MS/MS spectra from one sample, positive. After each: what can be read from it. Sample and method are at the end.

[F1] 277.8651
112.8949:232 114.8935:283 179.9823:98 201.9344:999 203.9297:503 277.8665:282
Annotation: Likely inorganic or metal-containing ion. Eluted at 0.4 min.

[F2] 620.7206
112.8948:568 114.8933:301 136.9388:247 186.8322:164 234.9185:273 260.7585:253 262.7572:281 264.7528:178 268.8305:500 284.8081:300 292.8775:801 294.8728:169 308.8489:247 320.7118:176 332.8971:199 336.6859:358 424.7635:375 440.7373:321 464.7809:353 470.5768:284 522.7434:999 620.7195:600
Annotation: Likely inorganic or metal-containing ion. Eluted at 0.4 min.

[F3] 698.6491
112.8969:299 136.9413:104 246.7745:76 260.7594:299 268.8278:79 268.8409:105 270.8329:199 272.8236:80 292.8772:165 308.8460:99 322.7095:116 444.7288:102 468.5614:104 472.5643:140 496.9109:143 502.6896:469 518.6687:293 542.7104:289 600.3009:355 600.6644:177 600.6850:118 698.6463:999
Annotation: Likely inorganic or metal-containing ion. Eluted at 0.4 min.

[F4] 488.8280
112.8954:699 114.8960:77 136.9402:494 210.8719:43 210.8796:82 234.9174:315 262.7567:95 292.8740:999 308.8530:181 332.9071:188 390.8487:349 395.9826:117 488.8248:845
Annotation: Likely inorganic or metal-containing ion. Eluted at 0.4 min.

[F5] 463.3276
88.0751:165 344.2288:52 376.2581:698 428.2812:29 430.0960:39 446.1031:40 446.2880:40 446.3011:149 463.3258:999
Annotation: Neutral losses: NH3 to 446.3011. Candidate ion formulas, none certain: C25H43N4O4+, score 0.75. If C25H43N4O4+: main product ions: 446.3011 C25H40N3O4+, 376.2581 C21H34N3O3+, 88.0751 C4H10NO+. Eluted at 0.6 min.

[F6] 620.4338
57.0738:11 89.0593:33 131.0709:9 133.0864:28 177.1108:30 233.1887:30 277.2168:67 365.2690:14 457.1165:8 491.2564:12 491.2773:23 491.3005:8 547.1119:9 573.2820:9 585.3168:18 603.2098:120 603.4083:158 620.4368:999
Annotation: Tentative composition C32H62NO10+. A better scan would help confirm this. Eluted at 1.1 min.
Structure candidates for C32H58O10 [M+NH4]+, most likely first: Igepal CA, CC(C)(C)CC(C)(C)c1ccc(OCCOCCOCCOCCOCCOCCOCCOCCOCCO)cc1, p=0.38; other, p=0.62
Peak assignments: 620.4368: C32H62NO10+ precursor; 603.4083: C32H59O10+; 277.2168: C18H29O2+; 233.1887: C16H25O+; 133.0864: C6H13O3+; 131.0709: C6H11O3+; 89.0593: C4H9O2+

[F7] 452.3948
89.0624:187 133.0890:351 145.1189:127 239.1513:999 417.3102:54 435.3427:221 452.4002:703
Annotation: The ion is C24H54NO6+. Eluted at 1.5 min.

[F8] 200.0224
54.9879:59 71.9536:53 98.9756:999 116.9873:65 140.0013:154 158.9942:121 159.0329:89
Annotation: Probably not a sample metabolite as such: calcium adduct ion, CaC6H10NO4+. Eluted at 1.6 min.

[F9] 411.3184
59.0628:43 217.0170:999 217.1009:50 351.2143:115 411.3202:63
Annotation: Tentative composition C23H43N2O4+. Another ion of the same compound would help confirm this. Eluted at 1.7 min.

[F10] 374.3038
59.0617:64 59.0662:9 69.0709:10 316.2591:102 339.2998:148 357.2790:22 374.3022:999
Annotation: The ion is C22H41NNaO2+. Another ion of the same compound would help confirm this. Eluted at 2.4 min.

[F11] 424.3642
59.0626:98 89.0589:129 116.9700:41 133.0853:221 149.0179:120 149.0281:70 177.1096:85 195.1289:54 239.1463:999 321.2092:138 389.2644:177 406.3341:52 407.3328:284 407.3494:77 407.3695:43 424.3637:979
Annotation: The ion is C22H50NO6+. A better scan would help confirm this. Eluted at 2.5 min.

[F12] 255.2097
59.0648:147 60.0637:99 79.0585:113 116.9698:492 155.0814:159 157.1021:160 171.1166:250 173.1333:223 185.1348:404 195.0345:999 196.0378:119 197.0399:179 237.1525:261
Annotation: By mass alone: 173.1333 C13H17+, 171.1166 C13H15+, 157.1021 C12H13+. Eluted at 2.6 min.

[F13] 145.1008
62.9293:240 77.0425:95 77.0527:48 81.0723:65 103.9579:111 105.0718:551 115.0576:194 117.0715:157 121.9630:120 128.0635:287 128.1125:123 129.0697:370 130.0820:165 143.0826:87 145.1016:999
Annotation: Tentative composition C11H13+. Much of the strong signal is not assigned to this ion. Eluted at 2.7 min.

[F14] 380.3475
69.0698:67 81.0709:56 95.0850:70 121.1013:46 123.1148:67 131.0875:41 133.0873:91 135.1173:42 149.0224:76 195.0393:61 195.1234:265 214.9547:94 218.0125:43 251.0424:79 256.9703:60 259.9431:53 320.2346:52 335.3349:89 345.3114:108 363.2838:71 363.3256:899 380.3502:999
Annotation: Neutral losses: H2O + NH3 to 345.3114. By mass alone: 121.1013 C9H13+, 95.0850 C7H11+, 69.0698 C5H9+. Eluted at 2.8 min.

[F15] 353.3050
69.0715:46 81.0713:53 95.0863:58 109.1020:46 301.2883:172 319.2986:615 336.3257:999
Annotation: Tentative composition C22H41O3+. Another ion of the same compound would help confirm this. Much of the strong signal is not assigned to this ion. Eluted at 3.9 min.

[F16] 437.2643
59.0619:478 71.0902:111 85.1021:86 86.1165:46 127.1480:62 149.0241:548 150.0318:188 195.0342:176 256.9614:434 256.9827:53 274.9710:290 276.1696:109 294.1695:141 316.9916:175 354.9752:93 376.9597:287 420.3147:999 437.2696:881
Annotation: By mass alone: 127.1480 C9H19+, 85.1021 C6H13+. Eluted at 4.8 min.

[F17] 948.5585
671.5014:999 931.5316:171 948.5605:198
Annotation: Tentative composition C51H83NO13P+. Eluted at 4.9 min.
Peak assignments: 948.5605: C51H83NO13P+ precursor; 931.5316: C51H80O13P+

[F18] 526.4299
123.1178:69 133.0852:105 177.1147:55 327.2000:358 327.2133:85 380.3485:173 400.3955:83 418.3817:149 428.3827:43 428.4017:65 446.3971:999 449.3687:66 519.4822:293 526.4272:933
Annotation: Tentative composition C27H60NO8+. This spectrum alone may not be enough to confirm it. Eluted at 5.3 min.
Structure candidates for C27H56O8 [M+NH4]+, most likely first: CCCCCCCCCCCCCOCCOCCOCCOCCOCCOCCOCCO, p=0.11; CC(C)CCCCCCCCCCOCCOCCOCCOCCOCCOCCOCCO, p=0.09; other, p=0.80
Peak assignments: 526.4272: C27H60NO8+ precursor; 327.2000: C14H31O8+

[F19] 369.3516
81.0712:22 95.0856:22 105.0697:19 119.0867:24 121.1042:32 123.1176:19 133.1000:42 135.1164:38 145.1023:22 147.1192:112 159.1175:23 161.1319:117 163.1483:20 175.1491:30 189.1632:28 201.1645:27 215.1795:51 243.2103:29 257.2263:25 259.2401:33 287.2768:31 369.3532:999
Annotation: Tentatively Cholesterol, CC(C)CCCC(C)C1CCC2C3CC=C4CC(O)CCC4(C)C3CCC12C or a related isomer (C27H46O, [M+H-H2O]+). Likely class: Steroids and steroid derivatives. Eluted at 6.1 min.
Structure candidates for C27H46O [M+H-H2O]+, most likely first: Cholesterol, CC(C)CCCC(C)C1CCC2C3CC=C4CC(O)CCC4(C)C3CCC12C, p=0.29; other, p=0.71
Peak assignments: 369.3532: C27H45+ precursor; 257.2263: C19H29+; 243.2103: C18H27+; 215.1795: C16H23+; 201.1645: C15H21+; 189.1632: C14H21+; 175.1491: C13H19+; 163.1483: C12H19+; 161.1319: C12H17+; 159.1175: C12H15+; 135.1164: C10H15+; 123.1176: C9H15+; 105.0697: C8H9+; 95.0856: C7H11+

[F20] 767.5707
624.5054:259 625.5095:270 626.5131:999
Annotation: Tentative composition C44H81NO7P+. What was isolated is the M+1 isotope of that ion. Eluted at 6.3 min.

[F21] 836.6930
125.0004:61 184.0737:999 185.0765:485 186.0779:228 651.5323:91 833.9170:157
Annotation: Likely formula C46H95N2O8P ([M+H]+, ion C46H96N2O8P+). What was isolated is the M+1 isotope of that ion. Eluted at 6.7 min.

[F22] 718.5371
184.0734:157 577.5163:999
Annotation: Tentative composition C39H77NO8P+. Likely class: Glycerophospholipids. Eluted at 6.8 min.
Peak assignments: 577.5163: C37H69O4+; 184.0734: C5H15NO4P+

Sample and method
Source: Mus musculus
Run details: genotype: db/m control; material: Retina; health: control; method: positive ion mode
Title: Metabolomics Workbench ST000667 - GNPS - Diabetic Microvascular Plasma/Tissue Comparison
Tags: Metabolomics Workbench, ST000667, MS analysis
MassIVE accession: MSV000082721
